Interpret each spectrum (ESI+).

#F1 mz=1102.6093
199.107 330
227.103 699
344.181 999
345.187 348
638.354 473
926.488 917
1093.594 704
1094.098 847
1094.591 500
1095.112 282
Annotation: No confident formula. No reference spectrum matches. RT 684 s.

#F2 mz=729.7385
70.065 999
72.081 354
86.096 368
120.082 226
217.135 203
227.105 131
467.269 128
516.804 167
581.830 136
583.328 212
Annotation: Fragments with one fitting formula: 86.096 C5H12N+, 72.081 C4H10N+, 70.065 C4H8N+. No confident formula. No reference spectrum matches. RT 684 s.

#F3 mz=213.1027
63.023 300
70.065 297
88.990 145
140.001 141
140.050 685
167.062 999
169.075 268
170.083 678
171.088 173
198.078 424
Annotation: Ion formula probably C13H13N2O+. RT 684 s.
Peaks:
  63.023: C5H3+
  70.065: C4H8N+
  140.050: C10H6N+ (C3H7NO lost)
  170.083: C11H10N2+•
  198.078: C12H10N2O+•
Chance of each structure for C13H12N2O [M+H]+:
  Harmine, COc1ccc2c(c1)[nH]c1c(C)nccc12, p=0.26
  6-Methoxyharman, COc1ccc2[nH]c3c(C)nccc3c2c1, p=0.10
  not listed, p=0.64

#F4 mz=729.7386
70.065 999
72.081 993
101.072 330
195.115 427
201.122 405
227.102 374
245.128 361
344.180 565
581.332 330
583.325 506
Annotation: Fragments with one fitting formula: 70.065 C4H8N+. No confident formula. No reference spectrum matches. RT 685 s.

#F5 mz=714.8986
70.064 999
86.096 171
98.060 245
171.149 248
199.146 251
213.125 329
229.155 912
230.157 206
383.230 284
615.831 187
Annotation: Fragments with one fitting formula: 171.149 C9H19N2O+, 98.060 C5H8NO+, 86.096 C5H12N+. No confident formula. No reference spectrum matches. RT 685 s.

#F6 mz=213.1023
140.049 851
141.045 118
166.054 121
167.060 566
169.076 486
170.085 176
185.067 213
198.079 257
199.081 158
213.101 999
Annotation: [M+H]+ of C13H12N2O; best candidate, uncertain: Harmine, COc1ccc2c(c1)[nH]c1c(C)nccc12. RT 685 s.
Peaks:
  140.049: C10H6N+ (C3H7NO lost)
  141.045: C9H5N2+ (C4H8O lost)
  166.054: C11H6N2+•
  167.060: C11H7N2+ (C2H6O lost)
  169.076: C11H9N2+ (C2H4O lost)
  170.085: C11H10N2+•
  198.079: C12H10N2O+•
  213.101: precursor
Chance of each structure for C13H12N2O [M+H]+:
  Harmine, COc1ccc2c(c1)[nH]c1c(C)nccc12, p=0.57
  6-Methoxyharman, COc1ccc2[nH]c3c(C)nccc3c2c1, p=0.12
  4-Methoxy-1-methyl-9h-pyrido[3,4-b]indole, COc1cnc(C)c2[nH]c3ccccc3c12, p=0.07
  7-methoxy-4-methyl-9H-pyrido[3,4-b]indole, COc1ccc2c(c1)[nH]c1cncc(C)c12, p=0.04
  not listed, p=0.20

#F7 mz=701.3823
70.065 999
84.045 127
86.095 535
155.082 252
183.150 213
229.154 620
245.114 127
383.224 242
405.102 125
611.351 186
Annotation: Fragments with one fitting formula: 84.045 C4H6NO+, 70.065 C4H8N+. No confident formula. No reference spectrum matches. RT 685 s.

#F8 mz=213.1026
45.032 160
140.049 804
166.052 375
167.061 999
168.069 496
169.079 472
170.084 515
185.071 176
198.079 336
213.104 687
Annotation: [M+H]+ of C13H12N2O; best candidate, uncertain: Harmine, COc1ccc2c(c1)[nH]c1c(C)nccc12. RT 686 s.
Peaks:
  140.049: C10H6N+ (C3H7NO lost)
  166.052: C11H6N2+•
  167.061: C11H7N2+ (C2H6O lost)
  168.069: C11H8N2+•
  170.084: C11H10N2+•
  185.071: C11H9N2O+ (C2H4 lost)
  198.079: C12H10N2O+•
  213.104: precursor
Chance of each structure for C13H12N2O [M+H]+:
  Harmine, COc1ccc2c(c1)[nH]c1c(C)nccc12, p=0.57
  6-Methoxyharman, COc1ccc2[nH]c3c(C)nccc3c2c1, p=0.12
  4-Methoxy-1-methyl-9h-pyrido[3,4-b]indole, COc1cnc(C)c2[nH]c3ccccc3c12, p=0.07
  7-methoxy-4-methyl-9H-pyrido[3,4-b]indole, COc1ccc2c(c1)[nH]c1cncc(C)c12, p=0.04
  not listed, p=0.20

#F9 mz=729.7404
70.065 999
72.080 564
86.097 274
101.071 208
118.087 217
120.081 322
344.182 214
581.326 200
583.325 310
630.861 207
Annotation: Fragments with one fitting formula: 120.081 C8H10N+, 101.071 C4H9N2O+, 86.097 C5H12N+, 72.080 C4H10N+, 70.065 C4H8N+. No confident formula. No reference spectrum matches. RT 686 s.

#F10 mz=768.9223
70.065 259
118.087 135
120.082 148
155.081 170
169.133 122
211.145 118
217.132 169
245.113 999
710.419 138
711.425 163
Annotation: Fragments with one fitting formula: 155.081 C7H11N2O2+, 70.065 C4H8N+. No confident formula. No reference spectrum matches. RT 687 s.

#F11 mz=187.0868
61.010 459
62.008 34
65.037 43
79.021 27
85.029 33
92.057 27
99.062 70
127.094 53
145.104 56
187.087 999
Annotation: Ion formula probably C11H11N2O+. RT 689 s.

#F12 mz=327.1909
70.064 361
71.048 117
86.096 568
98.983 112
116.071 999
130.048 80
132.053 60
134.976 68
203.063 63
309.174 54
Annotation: Ion C16H27N2O5+, likely [M+H]+ of C16H26N2O5; structure open. Class: Carboxylic acids and derivatives. This scan alone may not settle the call. RT 689 s.
Peaks:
  70.064: C4H8N+
  86.096: C5H12N+
  116.071: C5H10NO2+

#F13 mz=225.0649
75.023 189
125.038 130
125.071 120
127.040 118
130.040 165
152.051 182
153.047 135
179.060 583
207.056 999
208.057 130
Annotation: [M+H]+ of C13H8N2O2; a weak lead is phenazine-1-carboxylic acid, O=C(O)c1cccc2nc3ccccc3nc12 or something close to it. RT 689 s.
Peaks:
  179.060: C12H7N2+ (CH2O2 lost)
  207.056: C13H7N2O+ (H2O lost)
Chance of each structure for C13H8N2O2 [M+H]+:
  phenazine-1-carboxylic acid, O=C(O)c1cccc2nc3ccccc3nc12, p=0.39
  not listed, p=0.61

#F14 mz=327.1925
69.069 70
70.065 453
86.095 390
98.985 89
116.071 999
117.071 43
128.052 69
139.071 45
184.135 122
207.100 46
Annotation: Ion C16H27N2O5+, likely [M+H]+ of C16H26N2O5; structure open. Class: Carboxylic acids and derivatives. This scan alone may not settle the call. RT 691 s.
Peaks:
  70.065: C4H8N+
  116.071: C5H10NO2+
  139.071: C3H11N2O4+

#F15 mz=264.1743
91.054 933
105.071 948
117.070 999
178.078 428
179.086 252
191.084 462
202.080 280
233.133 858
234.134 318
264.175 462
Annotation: Likely Nortriptyline, CNCCC=C1c2ccccc2CCc2ccccc21 (C19H21N, [M+H]+). RT 691 s.
Peaks:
  91.054: C7H7+ benzyl/tropylium
  117.070: C9H9+
  178.078: C14H10+•
  179.086: C14H11+ (C5H11N lost)
  233.133: C18H17+ (CH5N lost)
  264.175: precursor
Chance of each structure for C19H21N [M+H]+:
  Nortriptyline, CNCCC=C1c2ccccc2CCc2ccccc21, p=0.71
  not listed, p=0.29

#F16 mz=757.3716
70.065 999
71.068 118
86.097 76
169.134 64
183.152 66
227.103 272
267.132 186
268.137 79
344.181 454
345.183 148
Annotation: Fragments with one fitting formula: 169.134 C9H17N2O+, 70.065 C4H8N+. No confident formula. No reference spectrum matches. RT 691 s.

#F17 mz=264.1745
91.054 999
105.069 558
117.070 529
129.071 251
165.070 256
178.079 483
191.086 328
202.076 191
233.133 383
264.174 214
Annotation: Composition C19H22N+; not identified further. Class: Dibenzocycloheptenes. This scan alone may not settle the call. RT 692 s.
Peaks:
  91.054: C7H7+
  105.069: C8H9+
  117.070: C9H9+
  129.071: C10H9+
  165.070: C13H9+ (C6H13N lost)
  178.079: C14H10+•
  191.086: C15H11+ (C4H11N lost)
  233.133: C18H17+ (CH5N lost)
  264.174: precursor

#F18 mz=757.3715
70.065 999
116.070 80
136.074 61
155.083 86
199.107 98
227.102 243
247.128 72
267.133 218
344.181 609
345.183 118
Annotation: Fragments with one fitting formula: 116.070 C5H10NO2+, 70.065 C4H8N+. No confident formula. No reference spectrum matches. RT 692 s.

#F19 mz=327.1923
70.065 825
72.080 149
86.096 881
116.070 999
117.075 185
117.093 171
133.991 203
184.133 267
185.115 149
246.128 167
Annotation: Ion C16H27N2O5+, likely [M+H]+ of C16H26N2O5; structure open. This scan alone may not settle the call. RT 692 s.
Peaks:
  70.065: C4H8N+
  72.080: C4H10N+
  86.096: C5H12N+
  116.070: C5H10NO2+
  184.133: C10H18NO2+

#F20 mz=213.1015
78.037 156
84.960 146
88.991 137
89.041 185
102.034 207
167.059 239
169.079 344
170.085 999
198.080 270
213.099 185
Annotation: Ion C13H13N2O+, likely [M+H]+ of C13H12N2O; structure open. This scan alone may not settle the call. RT 692 s.
Peaks:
  102.034: C7H4N+
  170.085: C11H10N2+•
  198.080: C12H10N2O+•
Chance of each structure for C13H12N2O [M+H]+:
  Harmine, COc1ccc2c(c1)[nH]c1c(C)nccc12, p=0.29
  6-Methoxyharman, COc1ccc2[nH]c3c(C)nccc3c2c1, p=0.05
  not listed, p=0.66

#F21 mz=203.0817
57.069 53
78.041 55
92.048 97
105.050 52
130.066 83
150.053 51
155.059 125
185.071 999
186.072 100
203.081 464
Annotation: Likely Vasicinone, O=c1c2ccccc2nc2n1CCC2O (C11H10N2O2, [M+H]+). Class: Diazanaphthalenes. This scan alone may not settle the call. RT 694 s.
Peaks:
  130.066: C9H8N+ (C2H3NO2 lost)
  155.059: C10H7N2+ (CH4O2 lost)
  185.071: C11H9N2O+ (H2O lost)
  203.081: precursor
Chance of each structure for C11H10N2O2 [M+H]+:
  Vasicinone, O=c1c2ccccc2nc2n1CCC2O, p=0.82
  not listed, p=0.18

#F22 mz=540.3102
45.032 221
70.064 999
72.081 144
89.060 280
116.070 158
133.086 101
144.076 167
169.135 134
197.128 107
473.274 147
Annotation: Fragments with one fitting formula: 144.076 C5H10N3O2+, 133.086 C6H13O3+, 89.060 C4H9O2+, 72.081 C4H10N+. No confident formula. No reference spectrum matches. RT 694 s.

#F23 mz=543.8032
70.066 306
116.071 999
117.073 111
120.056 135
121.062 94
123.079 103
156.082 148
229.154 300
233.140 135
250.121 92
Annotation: Fragments with one fitting formula: 120.056 C6H6N3+, 116.071 C5H10NO2+, 70.066 C4H8N+. No confident formula. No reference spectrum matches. RT 695 s.

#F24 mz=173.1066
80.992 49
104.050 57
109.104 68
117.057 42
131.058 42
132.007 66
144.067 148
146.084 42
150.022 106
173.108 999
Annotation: Ion formula probably C11H13N2+. This scan alone may not settle the call. RT 695 s.

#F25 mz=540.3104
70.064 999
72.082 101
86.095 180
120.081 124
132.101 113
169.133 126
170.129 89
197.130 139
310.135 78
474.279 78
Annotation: Fragments with one fitting formula: 170.129 C8H16N3O+, 169.133 C9H17N2O+, 120.081 C8H10N+. No confident formula. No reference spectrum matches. RT 695 s.

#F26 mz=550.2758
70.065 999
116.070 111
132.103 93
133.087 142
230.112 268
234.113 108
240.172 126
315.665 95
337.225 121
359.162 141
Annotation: Fragments with one fitting formula: 70.065 C4H8N+. No confident formula. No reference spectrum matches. RT 696 s.

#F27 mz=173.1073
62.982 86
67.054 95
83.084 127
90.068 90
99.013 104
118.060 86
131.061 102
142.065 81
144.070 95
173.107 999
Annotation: Composition C11H13N2+; not identified further. This scan alone may not settle the call. RT 696 s.

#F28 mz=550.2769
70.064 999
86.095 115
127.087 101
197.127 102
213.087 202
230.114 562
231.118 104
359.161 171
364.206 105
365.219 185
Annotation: Fragments with one fitting formula: 127.087 C6H11N2O+. No confident formula. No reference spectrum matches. RT 696 s.

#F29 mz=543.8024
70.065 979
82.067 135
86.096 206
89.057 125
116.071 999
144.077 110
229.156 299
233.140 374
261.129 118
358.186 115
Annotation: Fragments with one fitting formula: 144.077 C5H10N3O2+, 116.071 C5H10NO2+, 70.065 C4H8N+. No confident formula. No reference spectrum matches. RT 696 s.

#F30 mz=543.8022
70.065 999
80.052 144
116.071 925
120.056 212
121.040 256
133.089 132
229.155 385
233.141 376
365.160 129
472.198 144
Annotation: Fragments with one fitting formula: 70.065 C4H8N+. No confident formula. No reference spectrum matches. RT 697 s.

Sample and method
Species: Pseudomonas aeruginosa
MS platform: timsTOF Pro
Study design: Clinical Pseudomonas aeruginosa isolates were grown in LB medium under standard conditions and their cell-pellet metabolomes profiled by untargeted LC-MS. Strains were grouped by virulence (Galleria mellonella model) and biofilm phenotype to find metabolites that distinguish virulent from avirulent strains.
This injection: extract: methanol; method: reversed-phase C18 LC-MS, ESI positive, timsTOF Pro; time: grown to OD600 about 2; material: bacterial cell pellet; strain: isolate MHH16798; medium: LB medium
Project: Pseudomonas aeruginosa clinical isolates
Tags: Pseudomonas aeruginosa
